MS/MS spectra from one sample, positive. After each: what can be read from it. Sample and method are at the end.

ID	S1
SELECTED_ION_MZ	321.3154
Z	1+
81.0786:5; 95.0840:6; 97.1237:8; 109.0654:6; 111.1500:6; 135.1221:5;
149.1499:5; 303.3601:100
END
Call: Ion formula C22H41O+; adduct and structure open. This scan alone may not settle the call. Some main peaks are unassigned, so the spectrum may be mixed. Observed at 830 s.

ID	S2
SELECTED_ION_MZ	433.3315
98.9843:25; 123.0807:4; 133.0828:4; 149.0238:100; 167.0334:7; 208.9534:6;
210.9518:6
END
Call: Fragment formulas: 167.0334 C8H7O4+, 149.0238 C8H5O3+, 123.0807 C8H11O+. Ion formula probably C27H45O4+. Confidence 0.58. Observed at 830 s.
Structure candidates for C27H44O4 [M+H]+, most likely first: 2-O-decyl 1-O-nonyl benzene-1,2-dicarboxylate, CCCCCCCCCCOC(=O)c1ccccc1C(=O)OCCCCCCCCC (0.16); none of these (0.84)

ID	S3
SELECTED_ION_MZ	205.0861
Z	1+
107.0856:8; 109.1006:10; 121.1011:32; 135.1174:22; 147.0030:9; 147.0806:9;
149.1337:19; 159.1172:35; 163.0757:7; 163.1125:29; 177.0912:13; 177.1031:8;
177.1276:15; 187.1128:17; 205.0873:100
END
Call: Losses from the precursor: CO to 177.0912, C2H2O to 163.0757. Ion formula C12H13O3+; adduct and structure open. This scan alone may not settle the call. Observed at 832 s.

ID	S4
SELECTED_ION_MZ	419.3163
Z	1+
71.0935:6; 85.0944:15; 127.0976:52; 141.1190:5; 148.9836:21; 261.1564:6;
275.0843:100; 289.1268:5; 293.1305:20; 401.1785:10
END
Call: Ion formula probably C26H43O4+. This scan alone may not settle the call. Some main peaks are unassigned, so the spectrum may be mixed. Observed at 834 s.

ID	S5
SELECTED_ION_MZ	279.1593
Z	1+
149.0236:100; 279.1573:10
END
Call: Ion C16H23O4+, likely [M+H]+ of C16H22O4; structure open. Confidence 0.78. Observed at 837 s.
Structure candidates for C16H22O4 [M+H]+, most likely first: Dibutyl phthalate, CCCCOC(=O)c1ccccc1C(=O)OCCCC (0.30); Octyl hydrogen phthalate, CCCCCCCCOC(=O)c1ccccc1C(=O)O (0.07); Diisobutyl phthalate, CC(C)COC(=O)c1ccccc1C(=O)OCC(C)C (0.07); none of these (0.56)

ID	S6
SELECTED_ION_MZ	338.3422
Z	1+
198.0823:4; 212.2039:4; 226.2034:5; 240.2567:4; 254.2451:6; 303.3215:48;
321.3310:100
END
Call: Ion formula C22H44NO+; adduct and structure open. This scan alone may not settle the call. Some main peaks are unassigned, so the spectrum may be mixed. Observed at 839 s.

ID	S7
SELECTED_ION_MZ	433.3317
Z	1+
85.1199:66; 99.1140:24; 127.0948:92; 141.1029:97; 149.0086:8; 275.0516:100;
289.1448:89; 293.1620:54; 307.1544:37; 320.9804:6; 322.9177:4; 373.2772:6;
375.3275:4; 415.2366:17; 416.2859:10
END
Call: Ion formula probably C27H45O4+. This scan alone may not settle the call. Some main peaks are unassigned, so the spectrum may be mixed. Observed at 839 s.

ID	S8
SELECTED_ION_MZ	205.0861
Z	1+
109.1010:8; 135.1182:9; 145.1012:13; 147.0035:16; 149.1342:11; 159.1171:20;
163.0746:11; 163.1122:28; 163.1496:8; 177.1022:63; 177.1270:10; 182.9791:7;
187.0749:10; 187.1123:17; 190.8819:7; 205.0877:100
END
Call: Losses from the precursor: H2O to 187.0749, C2H2O to 163.0746. Ion formula C12H13O3+; adduct and structure open. This scan alone may not settle the call. Observed at 842 s.

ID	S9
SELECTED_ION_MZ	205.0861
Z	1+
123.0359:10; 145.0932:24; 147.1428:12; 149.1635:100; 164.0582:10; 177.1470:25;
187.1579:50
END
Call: Ion formula C12H13O3+; adduct and structure open. This scan alone may not settle the call. Some main peaks are unassigned, so the spectrum may be mixed. Observed at 843 s.

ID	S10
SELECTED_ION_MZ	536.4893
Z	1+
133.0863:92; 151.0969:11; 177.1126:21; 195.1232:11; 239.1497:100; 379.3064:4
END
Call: Small ions: 151.0969 C6H15O4+, 133.0863 C6H13O3+. Commonly read as 133.0863 (polyethylene glycol unit), though other structures fit. Observed at 843 s.

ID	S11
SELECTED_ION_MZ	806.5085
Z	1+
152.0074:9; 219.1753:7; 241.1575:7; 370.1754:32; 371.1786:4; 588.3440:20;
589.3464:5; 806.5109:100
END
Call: Fragment formulas: 370.1754 C18H25N3NaO4+, 241.1575 C15H22NaO+, 219.1753 C15H23O+, 152.0074 C3H3N3NaO3+. Tentatively CC(C)Cc1cc(Cn2c(=O)n(Cc3cc(CC(C)C)c(O)c(C(C)(C)C)c3)c(=O)n(Cc3cc(CC(C)C)c(O)c(C(C)(C)C)c3)c2=O)cc(C(C)(C)C)c1O or a related isomer (C48H69N3O6, [M+Na]+). Confidence 0.51. Observed at 849 s.
Structure candidates for C48H69N3O6 [M+Na]+, most likely first: Irganox 3114, CC(C)(C)c1cc(Cn2c(=O)n(Cc3cc(C(C)(C)C)c(O)c(C(C)(C)C)c3)c(=O)n(Cc3cc(C(C)(C)C)c(O)c(C(C)(C)C)c3)c2=O)cc(C(C)(C)C)c1O (0.30); CC(C)Cc1cc(Cn2c(=O)n(Cc3cc(CC(C)C)c(O)c(C(C)(C)C)c3)c(=O)n(Cc3cc(CC(C)C)c(O)c(C(C)(C)C)c3)c2=O)cc(C(C)(C)C)c1O (0.03); none of these (0.67)

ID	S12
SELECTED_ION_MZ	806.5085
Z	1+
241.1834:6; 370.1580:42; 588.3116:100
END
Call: Ion C48H69N3NaO6+, likely [M+Na]+ of C48H69N3O6; structure open. This scan alone may not settle the call. Confidence 0.75. Observed at 849 s.
Structure candidates for C48H69N3O6 [M+Na]+, most likely first: Irganox 3114, CC(C)(C)c1cc(Cn2c(=O)n(Cc3cc(C(C)(C)C)c(O)c(C(C)(C)C)c3)c(=O)n(Cc3cc(C(C)(C)C)c(O)c(C(C)(C)C)c3)c2=O)cc(C(C)(C)C)c1O (0.30); none of these (0.70)

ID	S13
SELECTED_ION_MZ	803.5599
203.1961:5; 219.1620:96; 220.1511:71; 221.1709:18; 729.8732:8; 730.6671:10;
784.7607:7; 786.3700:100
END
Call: Ion formula probably C48H73N4O6+. The selected precursor is its M+2 isotope peak. Observed at 851 s.

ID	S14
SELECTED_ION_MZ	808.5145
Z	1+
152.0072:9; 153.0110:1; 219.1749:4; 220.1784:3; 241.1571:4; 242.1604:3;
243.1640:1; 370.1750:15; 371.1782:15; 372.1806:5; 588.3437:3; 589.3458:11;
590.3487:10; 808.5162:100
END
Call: Ion formula probably C48H69N3NaO6+. The selected precursor is its M+2 isotope peak. Confidence 0.60. Observed at 853 s.

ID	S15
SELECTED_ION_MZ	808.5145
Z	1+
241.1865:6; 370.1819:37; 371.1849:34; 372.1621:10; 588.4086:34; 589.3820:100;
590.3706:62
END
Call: Ion formula probably C48H69N3NaO6+. The selected precursor is its M+2 isotope peak. Confidence 0.60. Observed at 854 s.

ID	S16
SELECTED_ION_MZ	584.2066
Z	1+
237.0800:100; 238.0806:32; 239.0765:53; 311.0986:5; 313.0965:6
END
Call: Candidate ion formulas, none certain: C29H34N3O8S+ 0.19. Observed at 856 s.

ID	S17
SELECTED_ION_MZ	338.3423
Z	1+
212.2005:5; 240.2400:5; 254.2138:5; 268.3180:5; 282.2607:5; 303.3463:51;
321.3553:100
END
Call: Ion formula C22H44NO+; adduct and structure open. This scan alone may not settle the call. Observed at 857 s.

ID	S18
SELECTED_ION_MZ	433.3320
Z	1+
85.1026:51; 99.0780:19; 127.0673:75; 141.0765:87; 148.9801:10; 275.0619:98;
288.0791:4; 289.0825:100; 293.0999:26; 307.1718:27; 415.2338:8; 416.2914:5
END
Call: Ion formula probably C27H45O4+. This scan alone may not settle the call. Some main peaks are unassigned, so the spectrum may be mixed. Observed at 857 s.

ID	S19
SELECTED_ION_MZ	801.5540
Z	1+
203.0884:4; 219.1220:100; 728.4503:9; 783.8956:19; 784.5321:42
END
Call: Ion C48H73N4O6+, likely [M+NH4]+ of C48H69N3O6; structure open. This ion alone may not settle the call. Confidence 0.73. Observed at 868 s.

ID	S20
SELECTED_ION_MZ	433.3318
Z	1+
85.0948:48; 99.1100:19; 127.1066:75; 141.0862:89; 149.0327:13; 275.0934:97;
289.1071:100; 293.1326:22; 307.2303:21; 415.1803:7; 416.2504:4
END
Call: Ion formula probably C27H45O4+. This scan alone may not settle the call. Some main peaks are unassigned, so the spectrum may be mixed. Observed at 869 s.

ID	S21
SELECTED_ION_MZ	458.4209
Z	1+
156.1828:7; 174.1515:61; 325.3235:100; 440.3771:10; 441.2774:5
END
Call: Ion formula probably C27H56NO4+. Observed at 871 s.

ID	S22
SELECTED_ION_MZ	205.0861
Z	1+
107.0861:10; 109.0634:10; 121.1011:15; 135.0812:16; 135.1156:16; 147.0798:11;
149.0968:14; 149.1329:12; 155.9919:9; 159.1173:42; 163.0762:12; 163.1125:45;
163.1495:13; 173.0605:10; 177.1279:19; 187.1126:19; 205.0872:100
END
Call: Losses from the precursor: CH4O to 173.0605, C2H2O to 163.0762. Ion formula probably C12H13O3+. This scan alone may not settle the call. Observed at 874 s.

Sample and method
Source: Homo sapiens
MS platform: LTQ Velos ETD
Method: lipidomics LC-MS/MS positive mode
Material: cerebrospinal fluid
Clinical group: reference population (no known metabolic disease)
Title: Undiagnosed Disease Network Study Results, CSF lipidomics and metabolomics
Tags: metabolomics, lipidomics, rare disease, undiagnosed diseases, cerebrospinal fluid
